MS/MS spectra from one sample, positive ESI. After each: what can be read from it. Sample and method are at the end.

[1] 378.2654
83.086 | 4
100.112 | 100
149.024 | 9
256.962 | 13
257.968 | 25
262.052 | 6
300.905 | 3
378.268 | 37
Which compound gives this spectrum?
Ion C22H36NO4+, likely [M+H]+ of C22H35NO4; structure open. (p = 0.81). Elutes at 485 s.
Fragment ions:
100.112: C6H14N+
149.024: C8H5O3+
378.268: C22H36NO4+ (precursor)

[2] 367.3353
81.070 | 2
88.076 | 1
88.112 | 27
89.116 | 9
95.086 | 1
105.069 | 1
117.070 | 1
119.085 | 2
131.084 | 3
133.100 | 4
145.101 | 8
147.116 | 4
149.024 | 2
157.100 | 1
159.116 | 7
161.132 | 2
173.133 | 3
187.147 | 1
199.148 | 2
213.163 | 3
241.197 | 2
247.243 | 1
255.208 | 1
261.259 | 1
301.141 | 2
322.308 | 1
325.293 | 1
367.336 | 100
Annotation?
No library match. No confident formula. Fragments with one fitting formula: 173.133 C13H17+, 95.086 C7H11+, 88.112 C5H14N+, 81.070 C6H9+. Elutes at 586 s.

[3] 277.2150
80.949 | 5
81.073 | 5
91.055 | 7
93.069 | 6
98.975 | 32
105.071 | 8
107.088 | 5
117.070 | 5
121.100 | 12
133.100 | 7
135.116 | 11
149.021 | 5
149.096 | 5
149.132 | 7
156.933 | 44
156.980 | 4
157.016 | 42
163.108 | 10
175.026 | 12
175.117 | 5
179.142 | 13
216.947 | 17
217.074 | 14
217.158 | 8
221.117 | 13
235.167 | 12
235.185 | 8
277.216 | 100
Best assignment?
Composition C18H29O2+; not identified further. A better scan would help confirm this. Elutes at 567 s.

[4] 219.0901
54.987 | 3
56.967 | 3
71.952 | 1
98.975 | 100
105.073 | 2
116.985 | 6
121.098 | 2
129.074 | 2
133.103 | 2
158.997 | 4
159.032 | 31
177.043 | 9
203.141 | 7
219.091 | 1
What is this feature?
Likely metal adduct ion. (p = 0.71). Elutes at 503 s.

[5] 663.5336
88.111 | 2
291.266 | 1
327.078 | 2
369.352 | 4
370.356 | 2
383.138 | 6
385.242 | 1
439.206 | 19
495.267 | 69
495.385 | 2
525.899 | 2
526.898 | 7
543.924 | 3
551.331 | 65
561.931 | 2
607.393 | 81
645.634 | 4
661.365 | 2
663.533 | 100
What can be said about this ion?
Composition C39H76KO5+; not identified further. This ion alone may not settle the call. Elutes at 535 s.

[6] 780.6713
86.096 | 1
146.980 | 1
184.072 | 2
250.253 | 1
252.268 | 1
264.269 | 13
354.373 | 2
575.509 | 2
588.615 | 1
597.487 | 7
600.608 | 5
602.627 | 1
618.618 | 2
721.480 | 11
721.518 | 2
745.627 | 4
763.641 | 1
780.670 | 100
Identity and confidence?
Ion C47H90NO7+, likely [M+H-H2O]+ of C47H91NO8; structure open. (p = 0.89). Elutes at 491 s.
Fragment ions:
86.096: C5H12N+
250.253: C17H32N+
252.268: C17H34N+
264.269: C18H34N+
354.373: C23H48NO+
600.608: C41H78NO+
602.627: C41H80NO+
618.618: C41H80NO2+
745.627: C47H85O6+ loss of H2O + NH3
763.641: C47H87O7+ loss of NH3
780.670: C47H90NO7+ (precursor)

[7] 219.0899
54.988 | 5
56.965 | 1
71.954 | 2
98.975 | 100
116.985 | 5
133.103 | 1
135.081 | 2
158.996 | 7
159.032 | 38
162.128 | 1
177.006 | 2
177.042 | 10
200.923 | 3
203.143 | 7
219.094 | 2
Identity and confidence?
Likely metal adduct ion. (p = 0.71). Elutes at 573 s.

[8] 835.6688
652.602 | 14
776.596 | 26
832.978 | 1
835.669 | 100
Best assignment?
Probably SM 42:2;O2, C47H93N2O6P, as [M+Na]+. (p = 0.82). Elutes at 484 s.
Fragment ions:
776.596: C44H84NNaO6P+ loss of C3H9N
835.669: C47H93N2NaO6P+ (precursor)

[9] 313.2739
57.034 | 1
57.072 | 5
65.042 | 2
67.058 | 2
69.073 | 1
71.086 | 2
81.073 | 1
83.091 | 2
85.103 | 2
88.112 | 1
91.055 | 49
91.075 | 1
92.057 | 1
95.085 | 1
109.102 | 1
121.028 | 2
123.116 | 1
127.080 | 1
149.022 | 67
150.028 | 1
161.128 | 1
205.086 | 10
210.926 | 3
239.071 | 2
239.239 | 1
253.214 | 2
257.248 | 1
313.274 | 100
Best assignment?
Composition C19H37O3+; not identified further. May be an in-source fragment. Elutes at 508 s.

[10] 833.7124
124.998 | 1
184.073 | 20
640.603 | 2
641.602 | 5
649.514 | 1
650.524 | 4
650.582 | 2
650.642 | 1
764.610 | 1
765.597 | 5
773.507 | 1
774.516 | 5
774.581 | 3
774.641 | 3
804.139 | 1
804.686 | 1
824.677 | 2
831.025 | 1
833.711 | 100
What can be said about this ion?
Ion C47H98N2O7P+, likely [M+H]+ of C47H97N2O7P; structure open. (p = 0.87). Elutes at 494 s.
Fragment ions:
184.073: C5H15NO4P+
650.582: C37H81NO5P+
650.642: C42H84NO3+
774.641: C44H89NO7P+ loss of C3H9N
833.711: C47H98N2O7P+ (precursor)

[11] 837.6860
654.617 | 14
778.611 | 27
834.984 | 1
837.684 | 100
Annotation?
Probably SM 42:1;O2, C47H95N2O6P, as [M+Na]+. (p = 0.84). Elutes at 505 s.
Fragment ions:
778.611: C44H86NNaO6P+ loss of C3H9N
837.684: C47H95N2NaO6P+ (precursor)

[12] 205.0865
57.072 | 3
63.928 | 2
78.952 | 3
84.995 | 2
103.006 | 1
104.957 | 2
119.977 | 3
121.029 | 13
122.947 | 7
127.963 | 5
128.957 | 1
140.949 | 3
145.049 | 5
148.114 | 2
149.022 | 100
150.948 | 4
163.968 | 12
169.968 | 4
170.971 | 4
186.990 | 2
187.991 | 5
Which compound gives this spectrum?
Likely Monobutyl phthalate, CCCCOC(=O)c1ccccc1C(=O)O or a close isomer (C12H14O4, [M+H-H2O]+). (p = 0.81). Elutes at 587 s.
Fragment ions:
121.029: C7H5O2+ loss of C5H8O
149.022: C8H5O3+ loss of C4H8
Structure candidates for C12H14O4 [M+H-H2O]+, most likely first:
Monobutyl phthalate, CCCCOC(=O)c1ccccc1C(=O)O (38%)
none of these (62%)

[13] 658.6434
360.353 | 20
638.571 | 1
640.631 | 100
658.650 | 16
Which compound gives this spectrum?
Ion C42H85NNaO2+, likely [M+Na]+ of C42H85NO2; structure open. This ion alone may not settle the call. (p = 0.75). Elutes at 555 s.
Fragment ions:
640.631: C42H83NNaO+ loss of H2O
658.650: C42H85NNaO2+ (precursor)

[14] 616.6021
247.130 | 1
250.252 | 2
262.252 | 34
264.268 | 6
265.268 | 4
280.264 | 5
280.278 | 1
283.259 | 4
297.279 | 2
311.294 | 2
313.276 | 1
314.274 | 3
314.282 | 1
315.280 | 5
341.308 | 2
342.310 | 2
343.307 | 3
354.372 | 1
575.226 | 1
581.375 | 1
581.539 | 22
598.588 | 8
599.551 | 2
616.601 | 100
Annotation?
Probably Cer 41:2;O2, C41H79NO3, as [M+H-H2O]+. (p = 0.81). Elutes at 504 s.
Fragment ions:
250.252: C17H32N+
262.252: C18H32N+
264.268: C18H34N+
280.264: C18H34NO+
297.279: C19H37O2+
311.294: C20H39O2+
598.588: C41H76NO+ loss of H2O
616.601: C41H78NO2+ (precursor)

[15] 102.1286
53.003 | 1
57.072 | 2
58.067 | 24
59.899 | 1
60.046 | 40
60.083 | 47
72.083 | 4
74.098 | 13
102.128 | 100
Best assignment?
Ion formula probably C6H16N+. Elutes at 572 s.

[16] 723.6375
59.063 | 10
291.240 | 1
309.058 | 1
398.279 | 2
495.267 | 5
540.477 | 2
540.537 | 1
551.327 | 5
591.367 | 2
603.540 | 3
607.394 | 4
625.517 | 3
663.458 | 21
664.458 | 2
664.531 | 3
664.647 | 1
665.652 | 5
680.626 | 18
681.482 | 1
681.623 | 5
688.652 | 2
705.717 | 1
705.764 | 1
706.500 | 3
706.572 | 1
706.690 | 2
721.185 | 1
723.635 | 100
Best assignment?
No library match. No confident formula. Mass differences fit C2H2O to 681.623, HNCO to 680.626. Elutes at 561 s.

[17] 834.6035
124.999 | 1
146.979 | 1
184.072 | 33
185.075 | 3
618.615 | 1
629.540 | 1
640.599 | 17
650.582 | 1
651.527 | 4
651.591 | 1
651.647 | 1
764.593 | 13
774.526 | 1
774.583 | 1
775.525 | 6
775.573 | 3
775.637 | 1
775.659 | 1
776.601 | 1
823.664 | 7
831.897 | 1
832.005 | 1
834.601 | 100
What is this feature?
Probably PC 40:6, C48H84NO8P, as [M+H]+. A better scan would help confirm this. (p = 0.86). Elutes at 489 s.
Fragment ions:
184.072: C5H15NO4P+
651.591: C41H79O5+
764.593: C45H83NO6P+ loss of C3H2O2
775.525: C45H76O8P+ loss of C3H9N
834.601: C48H85NO8P+ (precursor)

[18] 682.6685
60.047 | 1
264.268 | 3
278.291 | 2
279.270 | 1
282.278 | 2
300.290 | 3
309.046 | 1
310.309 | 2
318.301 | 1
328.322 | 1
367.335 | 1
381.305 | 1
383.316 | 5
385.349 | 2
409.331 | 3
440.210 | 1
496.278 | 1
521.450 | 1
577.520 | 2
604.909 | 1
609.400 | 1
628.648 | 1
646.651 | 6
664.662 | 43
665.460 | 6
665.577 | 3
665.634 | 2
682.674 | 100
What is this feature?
A weak lead: Cer 43:0;O3, C43H87NO4, [M+H]+. (p = 0.53). Elutes at 533 s.
Fragment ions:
264.268: C18H34N+
282.278: C18H36NO+
300.290: C18H38NO2+
310.309: C20H40NO+
646.651: C43H84NO2+ loss of 2 H2O
664.662: C43H86NO3+ loss of H2O
682.674: C43H88NO4+ (precursor)

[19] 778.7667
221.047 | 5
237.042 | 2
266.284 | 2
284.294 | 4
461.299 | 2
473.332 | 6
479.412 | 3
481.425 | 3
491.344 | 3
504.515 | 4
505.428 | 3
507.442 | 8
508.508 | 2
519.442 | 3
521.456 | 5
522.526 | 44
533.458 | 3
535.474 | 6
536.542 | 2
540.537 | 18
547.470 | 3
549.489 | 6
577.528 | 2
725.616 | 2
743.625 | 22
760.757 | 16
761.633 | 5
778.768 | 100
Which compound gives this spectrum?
Ion formula probably C50H100NO4+. (p = 0.67). Elutes at 584 s.
Fragment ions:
284.294: C18H38NO+
481.425: C30H57O4+
504.515: C34H66NO+
508.508: C33H66NO2+
522.526: C34H68NO2+
536.542: C35H70NO2+
540.537: C34H70NO3+
760.757: C50H98NO3+ loss of H2O
778.768: C50H100NO4+ (precursor)
Structure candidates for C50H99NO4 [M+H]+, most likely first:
CCCCCCCCCCCCCCCC(=O)NC(COC(=O)CCCCCCCCCCCCCCC)C(O)CCCCCCCCCCCCCCC (in silico) (12%)
none of these (88%)

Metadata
Organism: Ovis aries
Treatment: untreated control
Material: plasma
Dose: none
Data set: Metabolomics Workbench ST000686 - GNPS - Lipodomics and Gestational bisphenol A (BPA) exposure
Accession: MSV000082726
